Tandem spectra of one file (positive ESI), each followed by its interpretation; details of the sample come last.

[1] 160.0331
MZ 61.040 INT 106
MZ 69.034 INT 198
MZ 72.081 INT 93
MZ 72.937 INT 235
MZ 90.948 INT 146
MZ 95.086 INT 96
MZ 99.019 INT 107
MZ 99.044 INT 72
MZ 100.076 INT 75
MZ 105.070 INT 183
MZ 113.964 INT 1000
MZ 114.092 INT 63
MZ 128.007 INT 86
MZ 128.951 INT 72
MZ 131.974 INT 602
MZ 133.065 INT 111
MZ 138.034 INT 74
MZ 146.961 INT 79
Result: Unassigned. Retention time: 19 s.

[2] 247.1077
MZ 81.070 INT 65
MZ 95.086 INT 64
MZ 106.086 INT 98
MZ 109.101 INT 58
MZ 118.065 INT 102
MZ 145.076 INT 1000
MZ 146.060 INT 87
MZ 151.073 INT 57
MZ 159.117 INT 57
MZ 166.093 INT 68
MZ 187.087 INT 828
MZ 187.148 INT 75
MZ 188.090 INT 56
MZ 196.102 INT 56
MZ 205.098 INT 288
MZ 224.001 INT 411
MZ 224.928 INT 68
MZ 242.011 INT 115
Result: Ion C13H15N2O3+, likely [M+H]+ of C13H14N2O3; structure open. Retention time: 84 s.
Annotated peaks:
81.070 C6H9+ (loss of C7H6N2O3)
95.086 C7H11+ (loss of C6H4N2O3)
118.065 C8H8N+ (loss of C5H7NO3)
145.076 C9H9N2+ (loss of C4H6O3)
146.060 C9H8NO+ (loss of C4H7NO2)
159.117 C12H15+ (loss of CN2O3)
187.087 C11H11N2O+ (loss of C2H4O2)
205.098 C11H13N2O2+ (loss of C2H2O)

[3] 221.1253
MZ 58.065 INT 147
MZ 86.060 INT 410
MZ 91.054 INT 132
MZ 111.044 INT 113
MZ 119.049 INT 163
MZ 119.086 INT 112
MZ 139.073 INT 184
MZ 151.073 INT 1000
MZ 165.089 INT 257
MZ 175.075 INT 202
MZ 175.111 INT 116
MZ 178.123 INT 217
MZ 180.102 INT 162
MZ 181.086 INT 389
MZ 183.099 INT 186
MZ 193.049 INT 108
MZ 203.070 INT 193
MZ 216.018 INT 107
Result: Small ions: 111.044 C6H7O2+, 86.060 C4H8NO+, 58.065 C3H8N+. Retention time: 173 s.

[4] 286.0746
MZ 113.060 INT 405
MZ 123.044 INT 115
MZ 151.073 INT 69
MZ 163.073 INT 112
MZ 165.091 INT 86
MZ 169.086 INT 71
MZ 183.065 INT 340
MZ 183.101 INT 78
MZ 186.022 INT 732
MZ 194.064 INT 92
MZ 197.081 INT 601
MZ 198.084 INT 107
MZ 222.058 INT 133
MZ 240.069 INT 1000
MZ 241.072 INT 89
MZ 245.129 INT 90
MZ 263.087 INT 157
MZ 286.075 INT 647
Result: Ion C12H16NO5S+, likely [M+H]+ of C12H15NO5S; structure open. Retention time: 196 s.
Candidates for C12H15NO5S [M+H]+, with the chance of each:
Proline, 4-hydroxy-1-[(4-methylphenyl)sulfonyl]-, (4R)-, Cc1ccc(S(=O)(=O)N2CC(O)CC2C(=O)O)cc1, p=15%
faropenem, CC(O)C1C(=O)N2C(C(=O)O)=C(C3CCCO3)SC12, p=4%
something else, p=81%
Annotated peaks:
113.060 C6H9O2+ (loss of C6H7NO3S)
123.044 C7H7O2+ (loss of C5H9NO3S)
165.091 C10H13O2+ (loss of C2H3NO3S)
169.086 C9H13O3+ (loss of C3H3NO2S)
183.065 C9H11O4+ (loss of C3H5NOS)
183.101 C10H15O3+ (loss of C2HNO2S)
186.022 C7H8NO3S+ (loss of C5H8O2)
194.064 C10H12NOS+ (loss of C2H4O4)
197.081 C10H13O4+ (loss of C2H3NOS)
222.058 C11H12NO2S+ (loss of CH2O2 + H2O)
240.069 C11H14NO3S+ (loss of CH2O2)
286.075 C12H16NO5S+ precursor

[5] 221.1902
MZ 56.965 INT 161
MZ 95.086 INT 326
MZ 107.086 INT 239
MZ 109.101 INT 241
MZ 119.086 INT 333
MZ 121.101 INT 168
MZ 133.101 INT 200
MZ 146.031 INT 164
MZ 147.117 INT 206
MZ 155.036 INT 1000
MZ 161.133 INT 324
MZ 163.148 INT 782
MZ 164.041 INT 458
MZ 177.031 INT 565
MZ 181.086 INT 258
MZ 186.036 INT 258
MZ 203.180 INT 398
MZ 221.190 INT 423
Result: Composition C15H25O+; not identified further. Retention time: 212 s.
Annotated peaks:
95.086 C7H11+ (loss of C8H14O)
107.086 C8H11+ (loss of C7H14O)
109.101 C8H13+ (loss of C7H12O)
119.086 C9H11+ (loss of C6H14O)
121.101 C9H13+ (loss of C6H12O)
133.101 C10H13+ (loss of C5H12O)
147.117 C11H15+ (loss of C4H10O)
161.133 C12H17+ (loss of C3H8O)
163.148 C12H19+ (loss of C3H6O)
203.180 C15H23+ (loss of H2O)
221.190 C15H25O+ precursor

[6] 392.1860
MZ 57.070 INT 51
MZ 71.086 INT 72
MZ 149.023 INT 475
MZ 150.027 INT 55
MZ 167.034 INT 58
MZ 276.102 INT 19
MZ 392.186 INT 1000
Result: Formula candidates: C24H26NO4+ 0.82. Under C24H26NO4+: assigned ions: 276.102 C18H14NO2+, 167.034 C8H7O4+, 149.023 C8H5O3+, 71.086 C5H11+, 57.070 C4H9+. Retention time: 233 s.

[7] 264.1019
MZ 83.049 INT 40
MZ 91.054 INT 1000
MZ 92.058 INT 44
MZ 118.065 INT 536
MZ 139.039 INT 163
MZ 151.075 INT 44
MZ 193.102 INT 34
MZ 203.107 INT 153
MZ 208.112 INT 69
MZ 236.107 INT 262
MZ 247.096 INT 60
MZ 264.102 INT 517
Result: Ion C17H14NO2+, likely [M+H]+ of C17H13NO2; structure open. Retention time: 268 s.
Annotated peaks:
83.049 C5H7O+ (loss of C12H7NO)
91.054 C7H7+ (loss of C10H7NO2)
118.065 C8H8N+ (loss of C9H6O2)
208.112 C15H14N+ (loss of C2O2)
236.107 C16H14NO+ (loss of CO)
264.102 C17H14NO2+ precursor

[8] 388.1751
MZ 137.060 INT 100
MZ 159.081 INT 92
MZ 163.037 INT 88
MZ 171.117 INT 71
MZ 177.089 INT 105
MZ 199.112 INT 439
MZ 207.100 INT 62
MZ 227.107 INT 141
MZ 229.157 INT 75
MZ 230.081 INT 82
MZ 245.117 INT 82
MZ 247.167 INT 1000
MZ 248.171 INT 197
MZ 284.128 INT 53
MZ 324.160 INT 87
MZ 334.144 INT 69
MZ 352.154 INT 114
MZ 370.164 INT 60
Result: Ion C21H26NO6+, likely [M+H]+ of C21H25NO6; structure open. Retention time: 277 s.

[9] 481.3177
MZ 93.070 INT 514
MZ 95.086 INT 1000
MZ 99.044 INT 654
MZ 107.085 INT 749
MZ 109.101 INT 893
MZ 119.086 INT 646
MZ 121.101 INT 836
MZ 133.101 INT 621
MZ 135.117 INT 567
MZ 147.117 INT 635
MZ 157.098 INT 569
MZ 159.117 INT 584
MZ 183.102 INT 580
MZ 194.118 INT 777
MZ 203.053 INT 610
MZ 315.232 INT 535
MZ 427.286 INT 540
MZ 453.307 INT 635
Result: Tentative composition C27H45O7+. This scan alone may not settle the call. Retention time: 316 s.
Annotated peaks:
93.070 C7H9+
95.086 C7H11+
99.044 C5H7O2+
107.085 C8H11+
109.101 C8H13+
119.086 C9H11+
121.101 C9H13+
133.101 C10H13+
135.117 C10H15+
147.117 C11H15+
159.117 C12H15+
183.102 C10H15O3+
315.232 C21H31O2+ (loss of C6H14O5)
427.286 C27H39O4+ (loss of 3 H2O)

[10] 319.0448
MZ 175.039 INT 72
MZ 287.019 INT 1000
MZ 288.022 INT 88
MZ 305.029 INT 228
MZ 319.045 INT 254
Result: [M+H]+ of C15H10O8; a weak lead is Lateropyrone, COC(=O)c1oc(=O)c2c(O)c3c(=O)cc(C)oc3cc2c1O or something close to it. Retention time: 323 s.
Candidates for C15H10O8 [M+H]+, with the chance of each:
Lateropyrone, COC(=O)c1oc(=O)c2c(O)c3c(=O)cc(C)oc3cc2c1O, p=43%
COC(=O)c1c(C)c2c(=O)cc(O)c3c(O)oc(O)c(c1=O)c32, p=15%
something else, p=42%
Annotated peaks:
175.039 C10H7O3+ (loss of C5H4O5)
305.029 C14H9O8+ (loss of CH2)
319.045 C15H11O8+ precursor

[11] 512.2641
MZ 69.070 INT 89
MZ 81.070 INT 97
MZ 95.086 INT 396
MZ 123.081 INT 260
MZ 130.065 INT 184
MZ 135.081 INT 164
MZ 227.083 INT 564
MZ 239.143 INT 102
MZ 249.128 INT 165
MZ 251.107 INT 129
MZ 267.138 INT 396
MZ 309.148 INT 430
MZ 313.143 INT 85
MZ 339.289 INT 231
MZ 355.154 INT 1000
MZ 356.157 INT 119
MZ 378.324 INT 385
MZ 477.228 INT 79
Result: Small ions: 135.081 C9H11O+, 130.065 C9H8N+, 123.081 C8H11O+, 95.086 C7H11+, 81.070 C6H9+, 69.070 C5H9+. Often a marker: 130.065 (indole methylene); isomers are possible. Retention time: 402 s.

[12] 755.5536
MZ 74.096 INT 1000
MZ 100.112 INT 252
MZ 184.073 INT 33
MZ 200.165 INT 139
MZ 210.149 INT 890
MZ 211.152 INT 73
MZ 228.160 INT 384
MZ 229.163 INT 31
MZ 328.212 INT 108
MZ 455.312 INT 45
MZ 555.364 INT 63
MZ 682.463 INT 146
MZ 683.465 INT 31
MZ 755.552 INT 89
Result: Small ions: 100.112 C6H14N+, 74.096 C4H12N+. Formula candidates: C40H75N4O9+ 0.26. Retention time: 484 s.

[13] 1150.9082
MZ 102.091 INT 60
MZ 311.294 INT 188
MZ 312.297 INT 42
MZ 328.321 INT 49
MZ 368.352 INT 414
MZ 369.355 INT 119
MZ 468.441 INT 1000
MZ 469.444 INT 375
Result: Tentative composition C60H128NO18+. This ion alone may not settle the call. Retention time: 485 s.
Annotated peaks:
102.091 C5H12NO+
311.294 C20H39O2+
328.321 C20H42NO2+
368.352 C23H46NO2+
468.441 C29H58NO3+

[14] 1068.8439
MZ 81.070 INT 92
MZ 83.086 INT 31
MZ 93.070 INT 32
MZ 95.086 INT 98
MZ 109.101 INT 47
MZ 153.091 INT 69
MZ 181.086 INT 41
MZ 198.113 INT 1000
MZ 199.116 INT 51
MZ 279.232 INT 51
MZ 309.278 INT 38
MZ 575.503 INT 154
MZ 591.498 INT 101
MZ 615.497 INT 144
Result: Small ions: 95.086 C7H11+, 81.070 C6H9+. Retention time: 720 s.

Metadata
Sample origin: Alternaria
Mass spectrometer: Q Exactive
Material: fungal culture extract
Method: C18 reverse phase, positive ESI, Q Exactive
Time: 3 weeks
Extract: ethyl acetate
Dataset: Chemical and Genetic Fungal Diversity
Keywords: LCMS, ALTERNARIA
